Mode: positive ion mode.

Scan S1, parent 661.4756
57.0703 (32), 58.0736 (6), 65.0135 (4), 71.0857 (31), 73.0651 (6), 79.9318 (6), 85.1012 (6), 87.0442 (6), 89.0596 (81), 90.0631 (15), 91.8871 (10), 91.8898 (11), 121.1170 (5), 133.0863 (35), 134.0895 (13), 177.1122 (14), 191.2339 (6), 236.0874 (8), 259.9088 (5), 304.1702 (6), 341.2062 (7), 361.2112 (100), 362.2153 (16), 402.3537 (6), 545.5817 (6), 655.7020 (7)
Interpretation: Low-mass fragments fit 133.0863 C6H13O3+, 89.0596 C4H9O2+, 87.0442 C4H7O2+, 85.1012 C6H13+, 73.0651 C4H9O+, 71.0857 C5H11+, 57.0703 C4H9+. Formula: undetermined. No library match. Elutes at 6.0 min.

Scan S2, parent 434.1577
73.0286 (4, C3H5O2+), 85.0284 (17, C4H5O2+), 113.0234 (8, C5H5O3+), 131.0341 (5, C5H7O4+), 141.0185 (4, C6H5O4+), 168.0575 (100, C9H11ClN+), 169.0608 (12), 170.0545 (19), 186.0683 (13, C9H13ClNO+), 240.1148 (7, C13H19ClNO+ loss of C6H10O7), 258.1258 (5, C13H21ClNO2+ loss of C6H8O6), 434.1575 (27, C19H29ClNO8+ (precursor))
Interpretation: Ion formula probably C19H29ClNO8+. Elutes at 2.7 min.

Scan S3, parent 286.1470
57.0703 (8, C4H9+), 81.0337 (8, C5H5O+), 131.0493 (14, C9H7O+ loss of C5H17NO2S), 146.0924 (8), 176.1068 (8, C11H14NO+ loss of C3H10O2S), 177.0369 (4), 194.0637 (89), 195.0674 (11), 197.0509 (10, C9H11NO2S+•), 204.1023 (7, C12H14NO2+ loss of C2H10OS), 212.0740 (100, C10H14NO2S+ loss of C4H10O), 213.0776 (10), 222.1126 (5, C12H16NO3+ loss of C2H8S), 230.0844 (41, C10H16NO3S+ loss of C4H8), 231.0879 (6), 286.1468 (39, C14H24NO3S+ (precursor))
Interpretation: C14H24NO3S+; most likely C14H23NO3S as [M+H]+. No structure assigned. Elutes at 1.2 min.

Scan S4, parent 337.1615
72.0810 (5, C4H10N+), 86.0349 (13), 86.0964 (5, C5H12N+), 234.1236 (100, C12H16N3O2+ loss of C2H5N3O2), 235.1272 (14)
Interpretation: Ion formula probably C14H21N6O4+. Another ion of the same compound would help confirm this. Elutes at 2.1 min.

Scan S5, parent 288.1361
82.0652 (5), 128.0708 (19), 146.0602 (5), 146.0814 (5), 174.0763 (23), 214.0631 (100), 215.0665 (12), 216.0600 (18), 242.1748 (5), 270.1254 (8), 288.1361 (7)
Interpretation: Low-mass fragments fit 128.0708 C6H10NO2+. Ranked ion formulas (unconfirmed): C13H23NO4P+, score 0.10. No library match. Elutes at 2.6 min.

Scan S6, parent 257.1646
167.0729 (12, C12H9N+•), 182.0966 (100, C13H12N+ loss of C3H9NO), 183.1001 (14)
Interpretation: [M+H]+ of C16H20N2O; best candidate, uncertain: N-methyl-2-(1-phenyl-1-pyridin-2-ylethoxy)ethanamine, CNCCOC(C)(c1ccccc1)c1ccccn1. Elutes at 1.3 min.
Ranked candidates for C16H20N2O [M+H]+: 0.51 N-methyl-2-(1-phenyl-1-pyridin-2-ylethoxy)ethanamine, CNCCOC(C)(c1ccccc1)c1ccccn1; 0.03 CC(OCCCN)(c1ccccc1)c1ccccn1 (in silico); 0.46 other

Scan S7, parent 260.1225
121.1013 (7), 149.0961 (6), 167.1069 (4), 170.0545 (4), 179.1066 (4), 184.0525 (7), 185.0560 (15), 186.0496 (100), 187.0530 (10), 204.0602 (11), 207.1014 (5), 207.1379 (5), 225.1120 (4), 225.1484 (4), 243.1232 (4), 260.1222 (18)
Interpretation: Ion formula probably C13H21ClNO2+. The selected precursor is its M+2 isotope peak. Elutes at 2.7 min.

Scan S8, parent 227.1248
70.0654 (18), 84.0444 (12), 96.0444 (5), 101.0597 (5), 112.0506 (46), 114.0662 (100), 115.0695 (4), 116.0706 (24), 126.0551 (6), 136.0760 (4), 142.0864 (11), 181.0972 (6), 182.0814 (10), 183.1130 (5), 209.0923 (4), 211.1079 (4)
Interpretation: The ion at 114.0662 would be the monomer if this is a proton-bound dimer. Low-mass fragments fit 114.0662 C4H8N3O+, 112.0506 C4H6N3O+, 101.0597 C5H9O2+. Ranked ion formulas (unconfirmed): C8H15N6O2+, score 0.17. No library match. Elutes at 0.3 min.

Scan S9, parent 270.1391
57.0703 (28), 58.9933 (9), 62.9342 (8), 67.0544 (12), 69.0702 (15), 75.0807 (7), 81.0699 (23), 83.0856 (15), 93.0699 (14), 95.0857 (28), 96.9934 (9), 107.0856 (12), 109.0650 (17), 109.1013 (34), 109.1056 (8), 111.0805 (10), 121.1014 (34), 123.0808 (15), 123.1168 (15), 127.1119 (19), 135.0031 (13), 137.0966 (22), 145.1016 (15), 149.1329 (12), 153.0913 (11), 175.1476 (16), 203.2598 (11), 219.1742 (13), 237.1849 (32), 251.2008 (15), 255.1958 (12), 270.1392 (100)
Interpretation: Low-mass fragments fit 149.1329 C11H17+, 145.1016 C11H13+, 137.0966 C9H13O+, 75.0807 C4H11O+, 69.0702 C5H9+, 67.0544 C5H7+, 57.0703 C4H9+. Formula: undetermined. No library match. Elutes at 4.6 min.
